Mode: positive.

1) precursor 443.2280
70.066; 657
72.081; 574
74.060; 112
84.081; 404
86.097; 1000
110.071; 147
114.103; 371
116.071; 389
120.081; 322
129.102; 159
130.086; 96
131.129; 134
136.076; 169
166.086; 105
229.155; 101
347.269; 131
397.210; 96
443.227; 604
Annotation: Likely formula C23H30N4O5 ([M+H]+, ion C23H31N4O5+). A better scan would help confirm this. Eluted at 154 s.
Peak formulas, by exact mass: 70.066 = C4H8N+; 72.081 = C4H10N+; 74.060 = C3H8NO+; 84.081 = C5H10N+; 86.097 = C5H12N+; 110.071 = C5H8N3+; 114.103 = C5H12N3+; 116.071 = C5H10NO2+; 120.081 = C8H10N+; 129.102 = C6H13N2O+; 130.086 = C6H12NO2+; 131.129 = C5H15N4+; 136.076 = C8H10NO+; 166.086 = C9H12NO2+; 229.155 = C11H21N2O3+; 443.227 = precursor

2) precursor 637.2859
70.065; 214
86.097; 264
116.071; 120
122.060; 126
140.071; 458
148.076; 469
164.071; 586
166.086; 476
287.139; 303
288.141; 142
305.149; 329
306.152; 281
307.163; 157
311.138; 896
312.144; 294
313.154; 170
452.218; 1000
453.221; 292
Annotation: Best ion formula, uncertain: C33H41N4O9+. Eluted at 150 s.
Peak formulas, by exact mass: 70.065 = C4H8N+; 86.097 = C5H12N+; 116.071 = C5H10NO2+; 122.060 = C7H8NO+; 140.071 = C7H10NO2+; 148.076 = C9H10NO+; 164.071 = C9H10NO2+; 166.086 = C9H12NO2+; 287.139 = C16H19N2O3+; 305.149 = C16H21N2O4+; 311.138 = C18H19N2O3+; 313.154 = C18H21N2O3+; 452.218 = C25H30N3O5+

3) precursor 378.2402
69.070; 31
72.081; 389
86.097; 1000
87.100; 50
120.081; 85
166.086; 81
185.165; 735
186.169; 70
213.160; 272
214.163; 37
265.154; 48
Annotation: [M+H]+ of C20H31N3O4; a weak lead is Val-Ile-Phe, CCC(C)C(NC(=O)C(N)C(C)C)C(=O)NC(Cc1ccccc1)C(=O)O or something close to it. Likely class: Polypeptides. Eluted at 151 s.
Peak formulas, by exact mass: 72.081 = C4H10N+; 86.097 = C5H12N+; 120.081 = C8H10N+; 166.086 = C9H12NO2+; 185.165 = C10H21N2O+; 213.160 = C11H21N2O2+; 265.154 = C14H21N2O3+

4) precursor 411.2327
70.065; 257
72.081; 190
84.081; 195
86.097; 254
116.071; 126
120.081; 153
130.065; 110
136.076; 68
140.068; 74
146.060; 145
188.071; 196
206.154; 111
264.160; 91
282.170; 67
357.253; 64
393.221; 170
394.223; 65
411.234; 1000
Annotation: Neutral losses: H2O to 393.221. Fragments with one fitting formula: 130.065 C9H8N+, 120.081 C8H10N+, 116.071 C5H10NO2+, 86.097 C5H12N+, 84.081 C5H10N+, 72.081 C4H10N+, 70.065 C4H8N+. Commonly read as 130.065 (indole methylene), 120.081 (phenylalanine immonium), 86.097 (leucine or isoleucine immonium), though other structures fit. Eluted at 152 s.

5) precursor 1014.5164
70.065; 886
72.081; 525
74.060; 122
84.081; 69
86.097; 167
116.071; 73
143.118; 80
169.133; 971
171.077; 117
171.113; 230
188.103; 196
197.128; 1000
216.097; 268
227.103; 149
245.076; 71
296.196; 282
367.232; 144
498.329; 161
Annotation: Fragments with one fitting formula: 116.071 C5H10NO2+, 86.097 C5H12N+, 84.081 C5H10N+, 74.060 C3H8NO+, 72.081 C4H10N+, 70.065 C4H8N+. Commonly read as 86.097 (leucine or isoleucine immonium), 70.065 (proline immonium), though other structures fit. Eluted at 153 s.

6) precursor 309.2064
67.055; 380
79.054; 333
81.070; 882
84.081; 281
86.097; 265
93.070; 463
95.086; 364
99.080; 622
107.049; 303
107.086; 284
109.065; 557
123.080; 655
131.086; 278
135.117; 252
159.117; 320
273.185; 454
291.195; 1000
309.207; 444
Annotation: Neutral losses: H2O to 291.195, 2 H2O to 273.185. Fragments with one fitting formula: 159.117 C12H15+, 135.117 C10H15+, 131.086 C10H11+, 107.086 C8H11+, 95.086 C7H11+, 93.070 C7H9+, 86.097 C5H12N+, 84.081 C5H10N+, 81.070 C6H9+, 79.054 C6H7+, 67.055 C5H7+. Commonly read as 86.097 (leucine or isoleucine immonium), 84.081 (lysine or pipecolate immonium), though other structures fit. Eluted at 150 s.

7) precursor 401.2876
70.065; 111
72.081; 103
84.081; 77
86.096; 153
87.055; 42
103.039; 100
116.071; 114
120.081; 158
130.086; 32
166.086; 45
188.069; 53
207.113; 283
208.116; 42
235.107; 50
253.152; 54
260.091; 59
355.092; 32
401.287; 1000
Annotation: Fragments with one fitting formula: 120.081 C8H10N+, 116.071 C5H10NO2+, 103.039 C4H7O3+, 87.055 C3H7N2O+, 86.096 C5H12N+, 84.081 C5H10N+, 72.081 C4H10N+, 70.065 C4H8N+. Commonly read as 120.081 (phenylalanine immonium), 86.096 (leucine or isoleucine immonium), 84.081 (lysine or pipecolate immonium), though other structures fit. Eluted at 157 s.

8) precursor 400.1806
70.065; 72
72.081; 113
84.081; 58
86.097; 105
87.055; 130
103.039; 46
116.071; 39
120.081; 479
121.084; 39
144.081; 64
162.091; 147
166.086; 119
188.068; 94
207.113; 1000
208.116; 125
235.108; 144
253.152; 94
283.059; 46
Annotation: Fragments with one fitting formula: 144.081 C10H10N+, 120.081 C8H10N+, 87.055 C3H7N2O+, 86.097 C5H12N+, 84.081 C5H10N+, 72.081 C4H10N+, 70.065 C4H8N+. Commonly read as 120.081 (phenylalanine immonium), though other structures fit. Eluted at 156 s.

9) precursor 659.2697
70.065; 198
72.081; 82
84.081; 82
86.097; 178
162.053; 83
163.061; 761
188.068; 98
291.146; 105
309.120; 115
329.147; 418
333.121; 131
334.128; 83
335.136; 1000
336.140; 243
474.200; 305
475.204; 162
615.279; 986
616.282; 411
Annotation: Best ion formula, uncertain: C33H40N4NaO9+. Likely class: Tetrapyrroles and derivatives. Eluted at 155 s.
Peak formulas, by exact mass: 70.065 = C4H8N+; 72.081 = C4H10N+; 84.081 = C5H10N+; 86.097 = C5H12N+; 162.053 = C7H9NNaO2+; 188.068 = C9H11NNaO2+; 615.279 = C32H40N4NaO7+ (loss of CO2)

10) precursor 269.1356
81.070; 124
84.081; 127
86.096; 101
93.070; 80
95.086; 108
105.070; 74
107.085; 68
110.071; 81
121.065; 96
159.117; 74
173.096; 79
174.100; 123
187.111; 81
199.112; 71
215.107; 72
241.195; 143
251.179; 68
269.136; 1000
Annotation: Fragments with one fitting formula: 159.117 C12H15+, 107.085 C8H11+, 105.070 C8H9+, 95.086 C7H11+, 93.070 C7H9+, 86.096 C5H12N+, 84.081 C5H10N+, 81.070 C6H9+. Commonly read as 86.096 (leucine or isoleucine immonium), 84.081 (lysine or pipecolate immonium), though other structures fit. Eluted at 158 s.

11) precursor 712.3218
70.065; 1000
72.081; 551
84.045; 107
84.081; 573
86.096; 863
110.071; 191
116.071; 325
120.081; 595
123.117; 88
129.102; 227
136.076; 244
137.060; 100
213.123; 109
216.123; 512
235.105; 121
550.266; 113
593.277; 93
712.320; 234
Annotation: Likely formula C30H51N5O11S ([M+Na]+, ion C30H51N5NaO11S+). Another ion of the same compound would help confirm this. Eluted at 156 s.
Peak formulas, by exact mass: 70.065 = C4H8N+; 72.081 = C4H10N+; 84.045 = C4H6NO+; 84.081 = C5H10N+; 86.096 = C5H12N+; 110.071 = C5H8N3+; 116.071 = C5H10NO2+; 120.081 = C8H10N+; 123.117 = C9H15+; 129.102 = C6H13N2O+; 136.076 = C8H10NO+; 137.060 = C8H9O2+; 213.123 = C10H17N2O3+; 550.266 = C24H41N5NaO6S+; 712.320 = precursor

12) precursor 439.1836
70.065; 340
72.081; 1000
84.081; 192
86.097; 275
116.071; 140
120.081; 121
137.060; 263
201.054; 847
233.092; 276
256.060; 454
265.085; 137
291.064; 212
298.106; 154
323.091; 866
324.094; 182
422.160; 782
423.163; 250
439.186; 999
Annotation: Likely formula C24H26N2O6 ([M+H]+, ion C24H27N2O6+). Eluted at 155 s.
Peak formulas, by exact mass: 70.065 = C4H8N+; 72.081 = C4H10N+; 84.081 = C5H10N+; 86.097 = C5H12N+; 116.071 = C5H10NO2+; 120.081 = C8H10N+; 137.060 = C8H9O2+; 201.054 = C12H9O3+; 233.092 = C12H13N2O3+; 256.060 = C14H10NO4+; 265.085 = C17H13O3+; 291.064 = C18H11O4+; 298.106 = C17H16NO4+; 323.091 = C19H15O5+; 422.160 = C24H24NO6+ (loss of NH3); 439.186 = precursor

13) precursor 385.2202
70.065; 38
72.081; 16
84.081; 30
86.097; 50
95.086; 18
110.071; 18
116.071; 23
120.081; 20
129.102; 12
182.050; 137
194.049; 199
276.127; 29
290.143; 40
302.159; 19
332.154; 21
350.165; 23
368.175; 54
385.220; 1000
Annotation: Fragments with one fitting formula: 120.081 C8H10N+, 116.071 C5H10NO2+, 95.086 C7H11+, 86.097 C5H12N+, 84.081 C5H10N+, 72.081 C4H10N+, 70.065 C4H8N+. Commonly read as 86.097 (leucine or isoleucine immonium), 84.081 (lysine or pipecolate immonium), 70.065 (proline immonium), though other structures fit. Eluted at 150 s.

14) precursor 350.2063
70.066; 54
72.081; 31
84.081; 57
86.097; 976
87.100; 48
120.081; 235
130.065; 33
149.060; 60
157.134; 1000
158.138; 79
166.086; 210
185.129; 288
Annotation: Likely formula C18H27N3O4 ([M+H]+, ion C18H28N3O4+). Likely class: Polypeptides. Eluted at 150 s.
Structure candidates for C18H27N3O4 [M+H]+, most likely first: Ala-Ile-Phe, CCC(C)C(NC(=O)C(C)N)C(=O)NC(Cc1ccccc1)C(=O)O 8%; Leu-Ala-Phe, CC(C)CC(N)C(=O)NC(C)C(=O)NC(Cc1ccccc1)C(=O)O 5%; not listed 87%
Peak formulas, by exact mass: 70.066 = C4H8N+; 84.081 = C5H10N+; 86.097 = C5H12N+; 120.081 = C8H10N+; 149.060 = C9H9O2+; 157.134 = C8H17N2O+; 166.086 = C9H12NO2+; 185.129 = C9H17N2O2+

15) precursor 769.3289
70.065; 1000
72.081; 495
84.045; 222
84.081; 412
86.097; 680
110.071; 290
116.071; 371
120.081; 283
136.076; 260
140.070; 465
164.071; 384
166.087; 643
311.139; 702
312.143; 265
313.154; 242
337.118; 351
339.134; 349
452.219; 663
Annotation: Fragments with one fitting formula: 120.081 C8H10N+, 116.071 C5H10NO2+, 86.097 C5H12N+, 84.081 C5H10N+, 84.045 C4H6NO+, 72.081 C4H10N+, 70.065 C4H8N+. Commonly read as 120.081 (phenylalanine immonium), 86.097 (leucine or isoleucine immonium), 84.081 (lysine or pipecolate immonium), though other structures fit. Eluted at 151 s.

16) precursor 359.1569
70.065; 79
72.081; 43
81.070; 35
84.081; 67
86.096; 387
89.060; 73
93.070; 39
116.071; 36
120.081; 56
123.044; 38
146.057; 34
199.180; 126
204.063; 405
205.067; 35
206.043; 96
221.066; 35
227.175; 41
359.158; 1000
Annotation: Likely formula C17H24N2O5 ([M+Na]+, ion C17H24N2NaO5+). Eluted at 158 s.
Peak formulas, by exact mass: 70.065 = C4H8N+; 72.081 = C4H10N+; 81.070 = C6H9+; 84.081 = C5H10N+; 86.096 = C5H12N+; 93.070 = C7H9+; 116.071 = C5H10NO2+; 120.081 = C8H10N+; 123.044 = C7H7O2+; 146.057 = C7H9NNaO+; 204.063 = C9H11NNaO3+; 206.043 = C8H9NNaO4+; 359.158 = precursor

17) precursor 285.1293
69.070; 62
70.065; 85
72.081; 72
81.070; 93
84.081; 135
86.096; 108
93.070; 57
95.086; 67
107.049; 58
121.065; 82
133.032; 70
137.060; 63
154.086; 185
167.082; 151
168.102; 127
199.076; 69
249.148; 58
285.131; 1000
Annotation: Fragments with one fitting formula: 95.086 C7H11+, 93.070 C7H9+, 84.081 C5H10N+, 81.070 C6H9+, 72.081 C4H10N+, 70.065 C4H8N+, 69.070 C5H9+. Commonly read as 84.081 (lysine or pipecolate immonium), 70.065 (proline immonium), though other structures fit. Eluted at 156 s.

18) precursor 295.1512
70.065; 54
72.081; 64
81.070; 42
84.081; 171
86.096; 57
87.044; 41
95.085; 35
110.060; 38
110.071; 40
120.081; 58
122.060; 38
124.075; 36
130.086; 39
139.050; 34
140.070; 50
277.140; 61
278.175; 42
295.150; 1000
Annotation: Neutral losses: H2O to 277.140. Fragments with one fitting formula: 120.081 C8H10N+, 95.085 C7H11+, 87.044 C4H7O2+, 86.096 C5H12N+, 84.081 C5H10N+, 81.070 C6H9+, 72.081 C4H10N+, 70.065 C4H8N+. Commonly read as 120.081 (phenylalanine immonium), 86.096 (leucine or isoleucine immonium), 84.081 (lysine or pipecolate immonium), though other structures fit. Eluted at 154 s.

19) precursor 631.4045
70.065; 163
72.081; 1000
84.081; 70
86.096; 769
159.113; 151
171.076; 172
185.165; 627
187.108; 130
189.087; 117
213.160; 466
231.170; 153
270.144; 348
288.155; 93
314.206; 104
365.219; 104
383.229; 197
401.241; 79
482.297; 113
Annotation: [M+H]+ of C29H54N6O9; a weak lead is CC(C)CC(N)C(=O)NC(C(=O)NC(C(=O)NC(C(=O)NC(CO)C(=O)NC(CC(C)C)C(=O)O)C(C)C)C(C)O)C(C)C or something close to it. Eluted at 156 s.
Peak formulas, by exact mass: 70.065 = C4H8N+; 72.081 = C4H10N+; 84.081 = C5H10N+; 86.096 = C5H12N+; 159.113 = C7H15N2O2+; 171.076 = C7H11N2O3+; 185.165 = C10H21N2O+; 187.108 = C8H15N2O3+; 213.160 = C11H21N2O2+; 231.170 = C11H23N2O3+; 270.144 = C12H20N3O4+; 288.155 = C12H22N3O5+; 401.241 = C18H33N4O6+; 482.297 = C23H40N5O6+

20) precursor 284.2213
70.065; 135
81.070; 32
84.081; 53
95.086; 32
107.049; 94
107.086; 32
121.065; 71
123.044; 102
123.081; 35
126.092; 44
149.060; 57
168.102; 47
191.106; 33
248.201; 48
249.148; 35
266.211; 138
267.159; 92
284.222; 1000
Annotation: Best ion formula, uncertain: C16H30NO3+. Eluted at 153 s.
Peak formulas, by exact mass: 70.065 = C4H8N+; 81.070 = C6H9+; 84.081 = C5H10N+; 95.086 = C7H11+; 107.049 = C7H7O+; 107.086 = C8H11+; 121.065 = C8H9O+; 123.044 = C7H7O2+; 123.081 = C8H11O+; 126.092 = C7H12NO+; 149.060 = C9H9O2+; 168.102 = C9H14NO2+; 248.201 = C16H26NO+ (loss of 2 H2O); 266.211 = C16H28NO2+ (loss of H2O); 284.222 = precursor

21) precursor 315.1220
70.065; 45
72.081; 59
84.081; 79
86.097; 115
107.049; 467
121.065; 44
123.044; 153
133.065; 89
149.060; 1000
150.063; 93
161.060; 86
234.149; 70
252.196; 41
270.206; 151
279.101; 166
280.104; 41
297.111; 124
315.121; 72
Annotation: Neutral losses: H2O to 297.111, 2 H2O to 279.101. Fragments with one fitting formula: 86.097 C5H12N+, 84.081 C5H10N+, 72.081 C4H10N+. Eluted at 149 s.

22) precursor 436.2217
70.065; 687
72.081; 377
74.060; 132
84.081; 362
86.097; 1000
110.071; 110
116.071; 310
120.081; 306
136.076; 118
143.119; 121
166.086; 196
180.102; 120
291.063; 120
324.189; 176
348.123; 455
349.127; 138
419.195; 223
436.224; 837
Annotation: Likely formula C25H29N3O4 ([M+H]+, ion C25H30N3O4+). Eluted at 150 s.
Structure candidates for C25H29N3O4 [M+H]+, most likely first: Cadabicine, O=C1C=Cc2ccc(O)c(c2)Oc2ccc(cc2)C=CC(=O)NCCCNCCCCN1 22%; O=C1C=Cc2ccc(cc2)Oc2cc(ccc2O)C=CC(=O)NCCCNCCCCN1 (in silico) 6%; not listed 72%
Peak formulas, by exact mass: 70.065 = C4H8N+; 72.081 = C4H10N+; 74.060 = C3H8NO+; 84.081 = C5H10N+; 86.097 = C5H12N+; 110.071 = C5H8N3+; 116.071 = C5H10NO2+; 120.081 = C8H10N+; 136.076 = C8H10NO+; 143.119 = C7H15N2O+; 166.086 = C9H12NO2+; 180.102 = C10H14NO2+; 348.123 = C21H18NO4+ (loss of C4H12N2); 419.195 = C25H27N2O4+ (loss of NH3); 436.224 = precursor

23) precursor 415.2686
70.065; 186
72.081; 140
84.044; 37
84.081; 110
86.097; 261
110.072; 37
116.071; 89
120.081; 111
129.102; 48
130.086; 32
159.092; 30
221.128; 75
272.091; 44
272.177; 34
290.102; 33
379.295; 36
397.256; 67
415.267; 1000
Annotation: Fragments with one fitting formula: 120.081 C8H10N+, 116.071 C5H10NO2+, 86.097 C5H12N+, 84.081 C5H10N+, 84.044 C4H6NO+, 72.081 C4H10N+, 70.065 C4H8N+. Commonly read as 120.081 (phenylalanine immonium), 86.097 (leucine or isoleucine immonium), 84.081 (lysine or pipecolate immonium), though other structures fit. Tentative formulas, best first: C23H35N4O3+ (score 0.18, explains 84%). Eluted at 154 s.

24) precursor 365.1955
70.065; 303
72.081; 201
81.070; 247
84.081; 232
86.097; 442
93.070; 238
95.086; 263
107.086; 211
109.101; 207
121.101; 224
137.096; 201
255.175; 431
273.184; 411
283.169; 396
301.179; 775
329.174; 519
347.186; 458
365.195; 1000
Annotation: Neutral losses: H2O to 347.186, 2 H2O to 329.174, CH2O2 + H2O to 301.179. Fragments with one fitting formula: 109.101 C8H13+, 107.086 C8H11+, 95.086 C7H11+, 93.070 C7H9+, 86.097 C5H12N+, 84.081 C5H10N+, 81.070 C6H9+, 72.081 C4H10N+, 70.065 C4H8N+. Commonly read as 86.097 (leucine or isoleucine immonium), 84.081 (lysine or pipecolate immonium), 70.065 (proline immonium), though other structures fit. Tentative formulas, best first: C21H25N4O2+ (score 0.19, explains 96%). Eluted at 153 s.

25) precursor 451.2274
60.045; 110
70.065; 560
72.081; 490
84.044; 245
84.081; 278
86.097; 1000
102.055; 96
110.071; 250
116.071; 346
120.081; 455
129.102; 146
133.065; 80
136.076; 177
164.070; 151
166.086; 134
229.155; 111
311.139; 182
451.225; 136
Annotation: Fragments with one fitting formula: 120.081 C8H10N+, 116.071 C5H10NO2+, 102.055 C4H8NO2+, 86.097 C5H12N+, 84.081 C5H10N+, 84.044 C4H6NO+, 72.081 C4H10N+, 70.065 C4H8N+, 60.045 C2H6NO+. Commonly read as 120.081 (phenylalanine immonium), 86.097 (leucine or isoleucine immonium), 84.081 (lysine or pipecolate immonium), though other structures fit. Eluted at 156 s.

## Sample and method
Source: Mus musculus
Mass spectrometer: Q Exactive
Study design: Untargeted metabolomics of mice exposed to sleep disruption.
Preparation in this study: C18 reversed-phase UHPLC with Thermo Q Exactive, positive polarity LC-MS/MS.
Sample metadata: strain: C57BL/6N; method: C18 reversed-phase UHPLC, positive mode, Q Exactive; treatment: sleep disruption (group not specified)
Dataset: ONR MouseStudy
Keywords: Sleep disruption
